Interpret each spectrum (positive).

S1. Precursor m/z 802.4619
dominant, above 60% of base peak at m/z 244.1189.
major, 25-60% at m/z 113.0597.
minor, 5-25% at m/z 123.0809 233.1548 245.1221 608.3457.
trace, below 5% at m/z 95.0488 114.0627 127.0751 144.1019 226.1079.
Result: Likely formula C40H67NO15 ([M+H]+, ion C40H68NO15+). Likely class: Organooxygen compounds. Confidence 0.85. Elutes at 5.4 min.

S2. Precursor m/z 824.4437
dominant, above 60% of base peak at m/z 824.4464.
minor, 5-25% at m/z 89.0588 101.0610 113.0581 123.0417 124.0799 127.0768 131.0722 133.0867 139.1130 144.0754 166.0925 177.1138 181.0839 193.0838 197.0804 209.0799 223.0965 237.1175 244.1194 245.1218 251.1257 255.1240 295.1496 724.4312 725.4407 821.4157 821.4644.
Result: Likely formula C40H67NO15 ([M+Na]+, ion C40H67NNaO15+). This ion alone may not settle the call. Confidence 0.79. Elutes at 5.5 min.

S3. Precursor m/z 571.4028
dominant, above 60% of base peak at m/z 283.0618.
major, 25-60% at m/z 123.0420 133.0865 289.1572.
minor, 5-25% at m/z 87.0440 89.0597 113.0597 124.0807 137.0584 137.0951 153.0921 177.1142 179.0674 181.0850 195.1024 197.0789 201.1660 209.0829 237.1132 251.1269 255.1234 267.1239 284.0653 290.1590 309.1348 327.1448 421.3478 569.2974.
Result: Composition C35H55O6+; not identified further. This ion alone may not settle the call. Confidence 0.91. Elutes at 5.6 min.

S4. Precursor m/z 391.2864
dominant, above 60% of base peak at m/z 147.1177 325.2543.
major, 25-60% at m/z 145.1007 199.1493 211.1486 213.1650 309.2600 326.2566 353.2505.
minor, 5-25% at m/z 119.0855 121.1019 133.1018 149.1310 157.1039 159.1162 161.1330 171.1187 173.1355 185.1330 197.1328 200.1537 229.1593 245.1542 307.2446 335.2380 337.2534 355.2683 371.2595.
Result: Tentatively 12-Ketolithocholic acid, CC(CCC(=O)O)C1CCC2C3CCC4CC(O)CCC4(C)C3CC(=O)C12C (C24H38O4, [M+H]+). Likely class: Steroids and steroid derivatives. Confidence 0.51. Elutes at 5.7 min.
Chance of each structure for C24H38O4 [M+H]+: 12-Ketolithocholic acid, CC(CCC(=O)O)C1CCC2C3CCC4CC(O)CCC4(C)C3CC(=O)C12C, p=0.51 | 7beta-Hydroxy-12-oxo-5beta-cholan-24-oic Acid, CC(CCC(=O)O)C1CCC2C3C(O)CC4CCCCC4(C)C3CC(=O)C12C, p=0.04 | not listed, p=0.45

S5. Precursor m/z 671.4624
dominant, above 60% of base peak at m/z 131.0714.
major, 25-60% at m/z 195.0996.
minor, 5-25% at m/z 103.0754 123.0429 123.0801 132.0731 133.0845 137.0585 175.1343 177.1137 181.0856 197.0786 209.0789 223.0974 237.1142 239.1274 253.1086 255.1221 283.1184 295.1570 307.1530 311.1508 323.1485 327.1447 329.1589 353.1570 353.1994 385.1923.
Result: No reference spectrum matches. No confident formula. Elutes at 5.9 min.

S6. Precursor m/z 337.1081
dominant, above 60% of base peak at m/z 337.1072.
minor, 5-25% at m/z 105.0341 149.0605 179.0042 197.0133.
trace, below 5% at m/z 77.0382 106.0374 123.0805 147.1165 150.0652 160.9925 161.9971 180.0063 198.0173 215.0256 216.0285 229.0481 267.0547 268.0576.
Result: Peaks explained: 149.0605 C9H9O2+, 105.0341 C7H5O+. Likely Diethylene glycol dibenzoate, O=C(OCCOCCOC(=O)c1ccccc1)c1ccccc1 (C18H18O5, [M+Na]+). Likely class: Benzene and substituted derivatives. Confidence 0.87. Elutes at 6.0 min.
Chance of each structure for C18H18O5 [M+Na]+: Diethylene glycol dibenzoate, O=C(OCCOCCOC(=O)c1ccccc1)c1ccccc1, p=0.87 | not listed, p=0.13

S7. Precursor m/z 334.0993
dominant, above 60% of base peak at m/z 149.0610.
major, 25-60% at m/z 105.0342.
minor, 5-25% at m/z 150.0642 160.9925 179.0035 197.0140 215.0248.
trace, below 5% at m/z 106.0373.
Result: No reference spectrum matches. No confident formula. Elutes at 6.0 min.

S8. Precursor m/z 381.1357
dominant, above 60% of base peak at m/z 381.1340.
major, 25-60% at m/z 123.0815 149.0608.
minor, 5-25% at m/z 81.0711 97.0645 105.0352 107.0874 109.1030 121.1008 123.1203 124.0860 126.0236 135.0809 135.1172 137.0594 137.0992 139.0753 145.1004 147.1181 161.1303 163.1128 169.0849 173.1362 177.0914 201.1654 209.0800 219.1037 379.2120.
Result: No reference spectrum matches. Tentative formulas, best first: C15H26O9P+ (score 0.18, explains 92%). Low-mass fragments fit 109.1030 C8H13+, 107.0874 C8H11+, 81.0711 C6H9+. Elutes at 6.1 min.

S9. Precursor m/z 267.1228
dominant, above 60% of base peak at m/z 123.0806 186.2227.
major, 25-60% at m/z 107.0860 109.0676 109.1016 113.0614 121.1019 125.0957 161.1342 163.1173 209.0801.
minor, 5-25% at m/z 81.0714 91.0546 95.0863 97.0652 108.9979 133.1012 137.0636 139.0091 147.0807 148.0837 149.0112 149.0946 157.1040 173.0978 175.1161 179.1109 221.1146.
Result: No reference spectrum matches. No confident formula. Mass differences fit CH2O2 to 221.1146. Low-mass fragments fit 81.0714 C6H9+. Elutes at 6.2 min.

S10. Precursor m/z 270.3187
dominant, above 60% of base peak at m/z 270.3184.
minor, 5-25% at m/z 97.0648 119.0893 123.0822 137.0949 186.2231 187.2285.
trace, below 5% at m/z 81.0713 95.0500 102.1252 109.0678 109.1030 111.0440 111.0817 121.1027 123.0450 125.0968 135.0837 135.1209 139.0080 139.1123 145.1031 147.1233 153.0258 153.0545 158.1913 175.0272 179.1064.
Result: Ion formula probably C18H40N+. Elutes at 6.2 min.

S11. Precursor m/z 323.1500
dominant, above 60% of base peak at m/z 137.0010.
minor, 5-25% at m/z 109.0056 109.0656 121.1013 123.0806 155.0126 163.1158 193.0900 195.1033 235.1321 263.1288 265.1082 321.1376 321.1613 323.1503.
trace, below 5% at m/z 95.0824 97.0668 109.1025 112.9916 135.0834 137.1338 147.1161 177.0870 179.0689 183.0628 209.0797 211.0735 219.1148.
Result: Ion formula probably C15H24NaO6+. This spectrum alone may not be enough to confirm it. Confidence 0.63. Elutes at 6.4 min.

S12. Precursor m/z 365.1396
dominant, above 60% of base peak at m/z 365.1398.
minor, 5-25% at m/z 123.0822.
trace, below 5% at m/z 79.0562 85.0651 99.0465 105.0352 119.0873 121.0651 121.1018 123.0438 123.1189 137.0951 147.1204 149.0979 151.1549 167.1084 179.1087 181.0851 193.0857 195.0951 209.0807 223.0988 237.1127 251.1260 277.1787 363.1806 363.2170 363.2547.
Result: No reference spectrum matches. No confident formula. Low-mass fragments fit 123.1189 C9H15+, 99.0465 C5H7O2+, 79.0562 C6H7+. Elutes at 6.5 min.

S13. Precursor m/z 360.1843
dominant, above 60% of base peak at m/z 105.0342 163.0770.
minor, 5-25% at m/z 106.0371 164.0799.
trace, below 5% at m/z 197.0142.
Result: Fragments: 163.0770 C10H11O2+, 105.0342 C7H5O+. [M+NH4]+ of C20H22O5; probably Di(propylene glycol) dibenzoate, CC(COCC(C)OC(=O)c1ccccc1)OC(=O)c1ccccc1 or a near isomer. Likely class: Benzene and substituted derivatives. Confidence 0.83. Elutes at 6.6 min.
Chance of each structure for C20H22O5 [M+NH4]+: Di(propylene glycol) dibenzoate, CC(COCC(C)OC(=O)c1ccccc1)OC(=O)c1ccccc1, p=0.31 | 2-(2-benzoyloxypropoxy)propyl benzoate, CC(COC(=O)c1ccccc1)OCC(C)OC(=O)c1ccccc1, p=0.14 | 2-(1-benzoyloxypropan-2-yloxy)propyl benzoate, CC(COC(=O)c1ccccc1)OC(C)COC(=O)c1ccccc1, p=0.06 | 3-(3-benzoyloxypropoxy)propyl benzoate, O=C(OCCCOCCCOC(=O)c1ccccc1)c1ccccc1, p=0.04 | not listed, p=0.45

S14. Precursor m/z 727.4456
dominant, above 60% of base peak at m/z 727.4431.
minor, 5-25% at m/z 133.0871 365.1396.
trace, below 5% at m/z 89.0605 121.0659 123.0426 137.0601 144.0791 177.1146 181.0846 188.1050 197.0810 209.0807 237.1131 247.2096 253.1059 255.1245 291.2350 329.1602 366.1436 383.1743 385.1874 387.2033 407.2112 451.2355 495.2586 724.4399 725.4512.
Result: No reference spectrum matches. No confident formula. Low-mass fragments fit 89.0605 C4H9O2+. Elutes at 6.8 min.

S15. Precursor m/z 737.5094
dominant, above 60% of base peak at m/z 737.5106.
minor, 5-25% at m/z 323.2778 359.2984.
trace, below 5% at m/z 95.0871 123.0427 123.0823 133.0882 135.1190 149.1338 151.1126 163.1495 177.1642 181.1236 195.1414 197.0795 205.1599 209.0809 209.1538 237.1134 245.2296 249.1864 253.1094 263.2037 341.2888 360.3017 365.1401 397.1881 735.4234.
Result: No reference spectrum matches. No confident formula. Low-mass fragments fit 149.1338 C11H17+, 135.1190 C10H15+, 95.0871 C7H11+. Elutes at 6.8 min.

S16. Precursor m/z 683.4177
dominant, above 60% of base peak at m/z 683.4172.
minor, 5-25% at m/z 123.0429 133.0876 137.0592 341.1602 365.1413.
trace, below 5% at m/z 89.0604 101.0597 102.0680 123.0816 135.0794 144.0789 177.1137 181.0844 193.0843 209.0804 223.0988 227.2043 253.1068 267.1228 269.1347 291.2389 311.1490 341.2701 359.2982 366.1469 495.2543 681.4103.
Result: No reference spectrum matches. No confident formula. Low-mass fragments fit 89.0604 C4H9O2+. Elutes at 6.8 min.

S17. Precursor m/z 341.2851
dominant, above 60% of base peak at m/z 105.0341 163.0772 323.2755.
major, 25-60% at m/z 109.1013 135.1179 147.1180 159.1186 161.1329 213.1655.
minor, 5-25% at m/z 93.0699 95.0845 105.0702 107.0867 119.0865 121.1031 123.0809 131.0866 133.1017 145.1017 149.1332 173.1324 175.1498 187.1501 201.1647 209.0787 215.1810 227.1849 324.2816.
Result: Ion formula probably C24H37O+. Confidence 0.84. Elutes at 6.8 min.

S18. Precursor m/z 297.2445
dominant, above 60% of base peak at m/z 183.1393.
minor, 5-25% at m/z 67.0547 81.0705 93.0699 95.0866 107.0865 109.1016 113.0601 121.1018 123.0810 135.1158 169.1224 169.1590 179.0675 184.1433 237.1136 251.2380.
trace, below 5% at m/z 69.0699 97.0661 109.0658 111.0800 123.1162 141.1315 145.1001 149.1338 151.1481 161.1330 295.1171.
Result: Main product ions: 183.1393 C11H19O2+, 169.1590 C11H21O+, 95.0866 C7H11+. Ion formula probably C18H33O3+. Confidence 0.90. Elutes at 6.9 min.

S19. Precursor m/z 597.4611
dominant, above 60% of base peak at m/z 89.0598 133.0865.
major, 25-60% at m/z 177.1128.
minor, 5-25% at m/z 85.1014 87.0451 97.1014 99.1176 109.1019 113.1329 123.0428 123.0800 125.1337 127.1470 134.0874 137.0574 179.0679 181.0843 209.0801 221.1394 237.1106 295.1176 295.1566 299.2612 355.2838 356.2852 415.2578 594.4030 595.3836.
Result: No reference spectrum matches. No confident formula. Low-mass fragments fit 113.1329 C8H17+, 99.1176 C7H15+, 97.1014 C7H13+, 89.0598 C4H9O2+, 85.1014 C6H13+. Elutes at 7.1 min.

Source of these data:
Sample origin: Homo sapiens
Acquired on: maXis
Extract: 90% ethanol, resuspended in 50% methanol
Material: feces (swab extract)
Method: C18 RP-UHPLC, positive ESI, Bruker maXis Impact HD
Dataset: feeding study
